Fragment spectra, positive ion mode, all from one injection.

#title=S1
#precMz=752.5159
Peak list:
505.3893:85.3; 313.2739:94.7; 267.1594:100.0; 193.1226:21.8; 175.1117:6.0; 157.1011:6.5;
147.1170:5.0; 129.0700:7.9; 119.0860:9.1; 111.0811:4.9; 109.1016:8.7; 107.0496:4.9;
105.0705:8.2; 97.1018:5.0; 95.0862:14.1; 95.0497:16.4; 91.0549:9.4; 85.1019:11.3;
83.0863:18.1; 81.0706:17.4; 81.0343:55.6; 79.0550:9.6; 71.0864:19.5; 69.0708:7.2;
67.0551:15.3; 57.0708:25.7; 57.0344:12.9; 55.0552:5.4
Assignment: By mass alone: 157.1011 C12H13+, 129.0700 C10H9+, 119.0860 C9H11+, 109.1016 C8H13+, 105.0705 C8H9+, 95.0862 C7H11+, 95.0497 C6H7O+, 91.0549 C7H7+. No formula scored well. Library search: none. Energy setting: 27.5.

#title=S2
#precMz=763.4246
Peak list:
763.4231:100.0 (C39H64NaO13+ (precursor)); 535.2874:8.0 (C27H44NaO9+); 469.2048:4.6 (C21H34NaO10+); 243.0843:2.4 (C9H16NaO6+); 133.1018:4.2 (C10H13+); 131.0863:1.7 (C10H11+);
127.0393:1.7 (C6H7O3+); 121.1016:2.7 (C9H13+); 107.0860:2.8 (C8H11+); 105.0705:5.2 (C8H9+); 101.0241:2.4 (C4H5O3+); 97.0290:3.3 (C5H5O2+);
95.0861:3.2 (C7H11+); 95.0497:1.9 (C6H7O+); 93.0706:5.2 (C7H9+); 91.0550:5.0 (C7H7+); 91.0397:2.4 (C3H7O3+); 85.0291:5.7 (C4H5O2+);
83.0861:2.6 (C6H11+); 81.0706:4.5 (C6H9+); 81.0343:4.0 (C5H5O+); 79.0550:6.0 (C6H7+); 73.0292:4.2 (C3H5O2+); 69.0342:2.7 (C4H5O+);
67.0551:5.0 (C5H7+); 61.0293:5.4 (C2H5O2+); 57.0344:2.2 (C3H5O+); 55.0551:2.3 (C4H7+)
Assignment: Best ion formula, uncertain: C39H64NaO13+. Energy setting: 27.5.

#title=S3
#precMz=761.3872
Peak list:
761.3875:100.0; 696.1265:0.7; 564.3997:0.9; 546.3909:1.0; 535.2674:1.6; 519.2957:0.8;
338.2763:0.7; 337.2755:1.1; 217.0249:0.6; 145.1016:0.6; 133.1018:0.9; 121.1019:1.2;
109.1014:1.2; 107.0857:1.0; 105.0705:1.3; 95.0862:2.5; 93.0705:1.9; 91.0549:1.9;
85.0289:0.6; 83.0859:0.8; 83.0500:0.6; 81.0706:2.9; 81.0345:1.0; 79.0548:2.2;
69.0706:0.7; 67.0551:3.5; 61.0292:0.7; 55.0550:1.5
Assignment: By mass alone: 145.1016 C11H13+, 133.1018 C10H13+, 121.1019 C9H13+, 109.1014 C8H13+, 107.0857 C8H11+, 105.0705 C8H9+, 95.0862 C7H11+, 93.0705 C7H9+, 91.0549 C7H7+, 85.0289 C4H5O2+, 83.0859 C6H11+, 79.0548 C6H7+. Often a marker: 91.0549 (benzyl or tropylium); isomers are possible. No formula scored well. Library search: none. Energy setting: 27.5.

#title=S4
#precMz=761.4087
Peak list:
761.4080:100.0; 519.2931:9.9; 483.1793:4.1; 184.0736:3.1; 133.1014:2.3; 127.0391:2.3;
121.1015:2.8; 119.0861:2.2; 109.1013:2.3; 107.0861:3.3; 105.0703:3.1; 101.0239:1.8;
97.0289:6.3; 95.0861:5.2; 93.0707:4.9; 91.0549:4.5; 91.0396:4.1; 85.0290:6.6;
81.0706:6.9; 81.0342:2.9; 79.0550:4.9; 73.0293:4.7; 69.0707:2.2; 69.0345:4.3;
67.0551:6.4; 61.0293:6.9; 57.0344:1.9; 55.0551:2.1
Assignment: By mass alone: 133.1014 C10H13+, 127.0391 C6H7O3+, 121.1015 C9H13+, 119.0861 C9H11+, 109.1013 C8H13+, 107.0861 C8H11+, 105.0703 C8H9+, 101.0239 C4H5O3+, 97.0289 C5H5O2+, 95.0861 C7H11+, 91.0549 C7H7+, 91.0396 C3H7O3+, 85.0290 C4H5O2+, 81.0342 C5H5O+. Often a marker: 91.0549 (benzyl or tropylium); isomers are possible. No formula scored well. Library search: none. Energy setting: 27.5.

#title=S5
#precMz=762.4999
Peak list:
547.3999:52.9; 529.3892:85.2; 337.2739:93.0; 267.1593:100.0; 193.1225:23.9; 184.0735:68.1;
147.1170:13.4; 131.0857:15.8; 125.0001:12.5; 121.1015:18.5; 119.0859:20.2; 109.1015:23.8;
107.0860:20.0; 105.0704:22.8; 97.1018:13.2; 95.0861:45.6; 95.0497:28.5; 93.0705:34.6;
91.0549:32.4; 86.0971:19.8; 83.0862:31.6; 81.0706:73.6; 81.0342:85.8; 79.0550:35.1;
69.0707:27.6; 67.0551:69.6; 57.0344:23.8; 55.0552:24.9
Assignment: By mass alone: 147.1170 C11H15+, 131.0857 C10H11+, 121.1015 C9H13+, 119.0859 C9H11+, 109.1015 C8H13+, 107.0860 C8H11+, 105.0704 C8H9+, 97.1018 C7H13+, 95.0861 C7H11+, 95.0497 C6H7O+, 93.0705 C7H9+, 91.0549 C7H7+, 86.0971 C5H12N+, 83.0862 C6H11+. Often a marker: 91.0549 (benzyl or tropylium); isomers are possible. No formula scored well. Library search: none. Energy setting: 27.5.

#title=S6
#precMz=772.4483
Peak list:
575.3572:28.0; 557.3481:33.8; 477.2852:100.0 (C27H41O7+); 463.2680:24.6; 291.1962:27.6 (C18H27O3+); 283.1539:91.8 (C15H23O5+);
269.1750:33.5 (C15H25O4+); 163.1119:32.1 (C11H15O+); 145.1014:34.2 (C11H13+); 135.1169:28.1 (C10H15+); 133.1014:32.9 (C10H13+); 131.0858:29.0 (C10H11+);
121.1015:24.9 (C9H13+); 119.0860:39.1 (C9H11+); 107.0860:45.4 (C8H11+); 105.0704:46.5 (C8H9+); 95.0862:40.1 (C7H11+); 95.0498:26.9 (C6H7O+);
93.0705:79.4 (C7H9+); 91.0548:57.8 (C7H7+); 83.0863:31.1 (C6H11+); 81.0707:89.0 (C6H9+); 81.0342:45.9 (C5H5O+); 79.0550:77.0 (C6H7+);
69.0708:32.6 (C5H9+); 67.0551:80.0 (C5H7+); 57.0344:26.0 (C3H5O+); 55.0552:43.3 (C4H7+)
Assignment: Likely formula C39H62O14 ([M+NH4]+, ion C39H66NO14+). Energy setting: 27.5.

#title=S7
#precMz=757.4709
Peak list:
757.4713:100.0 (C38H70NaO13+ (precursor)); 660.2492:1.6; 501.2311:14.3 (C22H38NaO11+); 497.3083:5.5 (C25H46NaO8+); 283.1517:4.7 (C13H24NaO5+); 243.0844:2.1 (C9H16NaO6+);
149.0968:2.0 (C10H13O+); 121.1018:1.7 (C9H13+); 119.0861:1.4 (C9H11+); 109.1018:1.4 (C8H13+); 105.0707:1.4 (C8H9+); 97.0291:4.6 (C5H5O2+);
95.0861:2.8 (C7H11+); 93.0706:1.8 (C7H9+); 91.0551:2.2 (C7H7+); 91.0398:2.3 (C3H7O3+); 85.0293:4.6 (C4H5O2+); 83.0863:1.7 (C6H11+);
81.0706:3.3 (C6H9+); 81.0343:4.2 (C5H5O+); 79.0550:1.6 (C6H7+); 73.0292:3.9 (C3H5O2+); 71.0863:1.6 (C5H11+); 69.0345:2.1 (C4H5O+);
67.0552:2.4 (C5H7+); 61.0293:4.4 (C2H5O2+); 57.0708:2.8 (C4H9+); 57.0344:1.8 (C3H5O+)
Assignment: Likely formula C38H70O13 ([M+Na]+, ion C38H70NaO13+). Energy setting: 27.5.

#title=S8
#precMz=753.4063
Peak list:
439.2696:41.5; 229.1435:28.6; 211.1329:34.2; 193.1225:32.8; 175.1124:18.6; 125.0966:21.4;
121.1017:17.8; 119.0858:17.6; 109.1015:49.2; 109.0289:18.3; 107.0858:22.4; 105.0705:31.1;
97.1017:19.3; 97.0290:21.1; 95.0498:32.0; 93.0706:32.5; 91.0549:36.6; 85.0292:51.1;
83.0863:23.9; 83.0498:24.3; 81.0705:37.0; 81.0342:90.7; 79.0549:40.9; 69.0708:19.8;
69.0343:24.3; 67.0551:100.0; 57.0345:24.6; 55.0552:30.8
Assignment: By mass alone: 125.0966 C8H13O+, 121.1017 C9H13+, 119.0858 C9H11+, 109.1015 C8H13+, 109.0289 C6H5O2+, 107.0858 C8H11+, 105.0705 C8H9+, 97.1017 C7H13+, 97.0290 C5H5O2+, 95.0498 C6H7O+, 93.0706 C7H9+, 91.0549 C7H7+, 81.0705 C6H9+, 79.0549 C6H7+. Often a marker: 91.0549 (benzyl or tropylium); isomers are possible. No formula scored well. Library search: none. Energy setting: 27.5.

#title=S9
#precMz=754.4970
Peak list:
539.3951:12.3; 467.3737:30.7 (C28H51O5+); 455.3740:13.1 (C27H51O5+); 335.2579:15.7 (C21H35O3+); 313.2739:100.0 (C19H37O3+); 301.1642:21.2;
297.1697:19.0 (C16H25O5+); 229.1436:59.0 (C12H21O4+); 184.0734:12.4 (C9H12O4+•); 173.1177:10.3 (C9H17O3+); 125.0963:19.0 (C8H13O+); 109.1016:43.4 (C8H13+);
107.0859:14.4 (C8H11+); 97.1018:21.7 (C7H13+); 95.0861:26.2 (C7H11+); 93.0704:17.1 (C7H9+); 91.0548:14.2 (C7H7+); 85.1020:10.8 (C6H13+);
85.0291:16.1 (C4H5O2+); 83.0862:22.8 (C6H11+); 81.0706:41.3 (C6H9+); 79.0549:26.6 (C6H7+); 71.0863:20.8 (C5H11+); 69.0707:12.5 (C5H9+);
67.0551:71.1 (C5H7+); 57.0708:37.0 (C4H9+); 57.0345:18.8 (C3H5O+); 55.0551:35.9 (C4H7+)
Assignment: Likely formula C37H68O14 ([M+NH4]+, ion C37H72NO14+). Energy setting: 27.5.

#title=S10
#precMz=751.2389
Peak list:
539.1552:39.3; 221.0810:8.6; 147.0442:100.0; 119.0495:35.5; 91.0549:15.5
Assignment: Tentative formulas, best first: C42H39O13+ (90% of fragment height). Top candidate: [M+H]+ of C42H38O13. Under C42H39O13+: fragments: 539.1552 C28H27O11+, 221.0810 C12H13O4+, 147.0442 C9H7O2+, 119.0495 C8H7O+, 91.0549 C7H7+. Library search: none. Energy setting: 27.5.

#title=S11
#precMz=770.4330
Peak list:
573.3425:90.9 (C33H49O8+); 365.2321:48.5 (C21H33O5+); 291.1956:100.0 (C18H27O3+); 283.1540:76.2 (C15H23O5+); 273.1858:14.6 (C18H25O2+); 223.1330:15.4 (C13H19O3+);
163.1120:17.4 (C11H15O+); 145.1015:16.1 (C11H13+); 131.0860:11.2 (C10H11+); 119.0857:18.1 (C9H11+); 117.0703:14.0 (C9H9+); 107.0860:21.8 (C8H11+);
107.0499:13.6 (C7H7O+); 105.0704:16.3 (C8H9+); 97.1017:10.3 (C7H13+); 97.0289:13.9 (C5H5O2+); 95.0860:15.0 (C7H11+); 95.0498:12.4 (C6H7O+);
93.0705:32.7 (C7H9+); 91.0549:21.3 (C7H7+); 83.0863:16.4 (C6H11+); 83.0498:12.1 (C5H7O+); 81.0706:30.1 (C6H9+); 81.0343:16.7 (C5H5O+);
79.0550:40.9 (C6H7+); 69.0707:20.1 (C5H9+); 67.0551:35.2 (C5H7+); 55.0552:28.2 (C4H7+)
Assignment: Likely formula C39H60O14 ([M+NH4]+, ion C39H64NO14+). Energy setting: 27.5.

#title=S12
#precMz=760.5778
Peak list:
329.3044:3.9; 285.2772:3.7; 221.1382:3.3; 177.1122:21.9 (C8H17O4+); 175.0971:3.3; 133.0861:55.6 (C6H13O3+);
131.0706:3.8; 130.0866:3.5; 117.0914:10.2 (C6H13O2+); 97.1017:7.1 (C7H13+); 89.0604:100.0 (C4H9O2+); 87.0448:11.7 (C4H7O2+);
85.1019:20.4 (C6H13+); 83.0862:4.6 (C6H11+); 73.0657:10.1 (C4H9O+); 71.0864:31.1 (C5H11+); 69.0705:6.2 (C5H9+); 67.0550:3.6;
57.0708:35.1 (C4H9+); 55.0550:4.4 (C4H7+)
Assignment: Tentatively CCCCCCCCCCCCCCOCCOCCOCCOCCOCCOCCOCCOCCOCCOCCOCCOCCO or a related isomer (C38H78O13, [M+NH4]+). Energy setting: 27.5.
Chance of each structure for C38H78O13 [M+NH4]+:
CCCCCCCCCCCCCCOCCOCCOCCOCCOCCOCCOCCOCCOCCOCCOCCOCCO 53%
something else 47%

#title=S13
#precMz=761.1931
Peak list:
456.1028:3.4; 455.0979:100.0 (C23H19O10+); 437.0875:41.0 (C23H17O9+); 423.0711:13.0 (C22H15O9+); 405.0609:26.7 (C22H13O8+); 377.0660:31.8 (C21H13O7+);
363.0496:6.2; 362.0423:41.7; 334.0472:6.9; 287.0553:56.5 (C15H11O6+); 286.0473:16.1 (C15H10O6+•); 258.0525:7.4;
257.0447:11.1 (C14H9O5+); 170.0577:21.5 (C8H10O4+•); 155.0341:6.4 (C7H7O4+); 153.0186:4.9 (C7H5O4+); 145.0498:5.4 (C6H9O4+); 139.0392:7.2 (C7H7O3+);
127.0393:19.5 (C6H7O3+); 111.0444:3.1; 109.0289:8.4 (C6H5O2+); 103.0396:6.0 (C4H7O3+); 99.0446:8.8 (C5H7O2+); 97.0289:6.6 (C5H5O2+);
85.0292:11.1 (C4H5O2+); 81.0343:6.8 (C5H5O+); 70.0660:4.5; 69.0343:5.0 (C4H5O+)
Assignment: Best ion formula, uncertain: C35H37O19+. Energy setting: 27.5.

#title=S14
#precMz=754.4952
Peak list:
539.3922:11.0; 467.3734:24.4 (C28H51O5+); 455.3747:17.8 (C27H51O5+); 313.2738:100.0 (C19H37O3+); 301.1644:27.7 (C15H25O6+); 239.2374:7.7 (C16H31O+);
229.1439:41.0 (C12H21O4+); 227.1275:10.8 (C12H19O4+); 199.1333:16.4 (C11H19O3+); 173.1176:11.0 (C9H17O3+); 125.0965:24.9 (C8H13O+); 109.1016:43.2 (C8H13+);
107.0861:10.1 (C8H11+); 97.1018:26.2 (C7H13+); 95.0861:28.3 (C7H11+); 93.0703:7.1 (C7H9+); 87.0446:7.6 (C4H7O2+); 85.1018:15.3 (C6H13+);
85.0291:18.0 (C4H5O2+); 83.0862:22.1 (C6H11+); 81.0706:25.7 (C6H9+); 79.0549:20.6 (C6H7+); 71.0864:29.3 (C5H11+); 69.0707:13.8 (C5H9+);
67.0551:59.6 (C5H7+); 57.0708:35.8 (C4H9+); 57.0344:13.4 (C3H5O+); 55.0551:39.5 (C4H7+)
Assignment: Likely formula C37H68O14 ([M+NH4]+, ion C37H72NO14+). Energy setting: 27.5.

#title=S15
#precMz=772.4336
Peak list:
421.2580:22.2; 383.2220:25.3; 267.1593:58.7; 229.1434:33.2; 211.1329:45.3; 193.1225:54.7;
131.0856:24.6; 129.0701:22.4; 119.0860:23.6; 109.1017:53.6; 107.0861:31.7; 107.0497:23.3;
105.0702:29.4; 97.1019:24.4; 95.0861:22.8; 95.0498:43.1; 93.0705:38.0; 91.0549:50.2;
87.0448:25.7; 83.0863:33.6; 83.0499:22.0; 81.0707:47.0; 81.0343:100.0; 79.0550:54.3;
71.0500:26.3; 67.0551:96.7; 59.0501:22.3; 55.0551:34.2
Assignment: By mass alone: 131.0856 C10H11+, 129.0701 C10H9+, 119.0860 C9H11+, 109.1017 C8H13+, 107.0861 C8H11+, 107.0497 C7H7O+, 105.0702 C8H9+, 95.0861 C7H11+, 95.0498 C6H7O+, 93.0705 C7H9+, 91.0549 C7H7+. Often a marker: 91.0549 (benzyl or tropylium); isomers are possible. No formula scored well. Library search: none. Energy setting: 27.5.

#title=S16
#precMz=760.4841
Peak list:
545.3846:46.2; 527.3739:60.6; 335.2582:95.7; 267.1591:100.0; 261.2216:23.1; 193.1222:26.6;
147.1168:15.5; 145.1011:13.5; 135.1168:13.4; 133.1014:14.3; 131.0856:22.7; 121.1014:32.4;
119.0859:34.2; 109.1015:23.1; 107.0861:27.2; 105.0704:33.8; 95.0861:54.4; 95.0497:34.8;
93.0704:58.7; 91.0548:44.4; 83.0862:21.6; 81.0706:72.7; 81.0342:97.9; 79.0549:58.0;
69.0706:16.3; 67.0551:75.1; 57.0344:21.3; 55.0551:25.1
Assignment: By mass alone: 147.1168 C11H15+, 145.1011 C11H13+, 135.1168 C10H15+, 133.1014 C10H13+, 131.0856 C10H11+, 121.1014 C9H13+, 119.0859 C9H11+, 109.1015 C8H13+, 107.0861 C8H11+, 105.0704 C8H9+, 95.0861 C7H11+, 95.0497 C6H7O+, 93.0704 C7H9+, 91.0548 C7H7+. Often a marker: 91.0548 (benzyl or tropylium); isomers are possible. No formula scored well. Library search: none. Energy setting: 27.5.

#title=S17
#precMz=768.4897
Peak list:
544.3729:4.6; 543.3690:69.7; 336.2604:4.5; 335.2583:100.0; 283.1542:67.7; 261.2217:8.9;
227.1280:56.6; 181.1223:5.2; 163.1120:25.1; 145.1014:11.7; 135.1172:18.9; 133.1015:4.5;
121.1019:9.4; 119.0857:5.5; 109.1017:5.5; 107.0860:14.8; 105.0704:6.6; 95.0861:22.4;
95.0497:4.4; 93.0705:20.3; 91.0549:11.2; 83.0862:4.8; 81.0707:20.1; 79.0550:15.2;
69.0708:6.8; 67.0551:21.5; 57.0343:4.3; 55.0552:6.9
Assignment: By mass alone: 163.1120 C11H15O+, 145.1014 C11H13+, 135.1172 C10H15+, 121.1019 C9H13+, 119.0857 C9H11+, 109.1017 C8H13+, 107.0860 C8H11+, 105.0704 C8H9+, 95.0861 C7H11+, 93.0705 C7H9+. No formula scored well. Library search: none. Energy setting: 27.5.

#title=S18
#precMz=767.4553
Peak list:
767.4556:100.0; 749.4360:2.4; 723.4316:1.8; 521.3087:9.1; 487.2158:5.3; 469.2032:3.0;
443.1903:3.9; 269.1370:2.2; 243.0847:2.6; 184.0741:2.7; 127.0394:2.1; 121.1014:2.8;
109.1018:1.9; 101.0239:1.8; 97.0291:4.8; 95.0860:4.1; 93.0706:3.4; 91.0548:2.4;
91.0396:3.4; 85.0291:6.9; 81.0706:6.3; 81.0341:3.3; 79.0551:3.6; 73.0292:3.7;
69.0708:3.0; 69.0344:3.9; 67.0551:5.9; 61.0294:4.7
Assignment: By mass alone: 127.0394 C6H7O3+, 121.1014 C9H13+, 109.1018 C8H13+, 101.0239 C4H5O3+, 97.0291 C5H5O2+, 95.0860 C7H11+, 93.0706 C7H9+, 91.0548 C7H7+, 91.0396 C3H7O3+, 81.0341 C5H5O+. Often a marker: 91.0548 (benzyl or tropylium); isomers are possible. No formula scored well. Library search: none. Energy setting: 27.5.

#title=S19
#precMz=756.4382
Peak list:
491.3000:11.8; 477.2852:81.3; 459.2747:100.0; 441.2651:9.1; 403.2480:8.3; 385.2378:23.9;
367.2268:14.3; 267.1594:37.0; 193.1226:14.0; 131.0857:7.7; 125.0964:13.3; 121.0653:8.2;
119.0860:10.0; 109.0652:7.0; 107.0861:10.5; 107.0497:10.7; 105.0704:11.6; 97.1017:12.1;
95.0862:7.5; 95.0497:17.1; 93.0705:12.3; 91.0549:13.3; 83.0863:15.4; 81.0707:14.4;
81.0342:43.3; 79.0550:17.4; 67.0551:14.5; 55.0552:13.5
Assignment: By mass alone: 131.0857 C10H11+, 125.0964 C8H13O+, 121.0653 C8H9O+, 119.0860 C9H11+, 109.0652 C7H9O+, 107.0861 C8H11+, 107.0497 C7H7O+, 105.0704 C8H9+, 97.1017 C7H13+, 95.0862 C7H11+, 95.0497 C6H7O+, 93.0705 C7H9+, 91.0549 C7H7+. No formula scored well. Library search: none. Energy setting: 27.5.

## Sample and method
Species named by the depositors: Juncus setchuensis
MS platform: Q Exactive
Project: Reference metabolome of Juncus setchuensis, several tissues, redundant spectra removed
